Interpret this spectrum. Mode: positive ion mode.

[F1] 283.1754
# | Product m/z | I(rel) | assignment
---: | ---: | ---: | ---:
1 | 110.0715 | 2 | 
2 | 116.0708 | 2 | 
3 | 120.0809 | 5 | 
4 | 129.1025 | 4 | 
5 | 130.0653 | 6 | 
6 | 133.0861 | 100 | C6H13O3+
7 | 134.0895 | 3 | 
8 | 136.0759 | 3 | 
9 | 151.0967 | 3 | 
10 | 170.0604 | 3 | 
11 | 177.1124 | 18 | C8H17O4+
12 | 195.1228 | 3 | 
13 | 214.1315 | 12 | 
14 | 217.1190 | 2 | 
15 | 239.1493 | 6 | C10H23O6+
16 | 241.1550 | 16 | 
17 | 242.1589 | 3 | 
18 | 283.1762 | 10 | C12H27O7+ precursor
-> Tentatively Hexaethylene glycol, OCCOCCOCCOCCOCCOCCO (C12H26O7, [M+H]+). Confidence 0.63. It comes off at 1.7 min.
Structure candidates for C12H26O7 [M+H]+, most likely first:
  63% Hexaethylene glycol, OCCOCCOCCOCCOCCOCCO
  37% other

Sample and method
Organism or sample type: Paraburkholderia sp. GV073
Instrument: Q Exactive
Study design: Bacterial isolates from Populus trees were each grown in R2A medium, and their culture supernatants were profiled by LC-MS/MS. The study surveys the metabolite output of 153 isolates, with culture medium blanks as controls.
Extract: methanol-water (1:1)
Material: culture supernatant
Strain: Paraburkholderia sp. GV073
Medium: R2A
Method: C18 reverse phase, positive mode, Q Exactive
Data set: Populus trees 153 microbial isolates
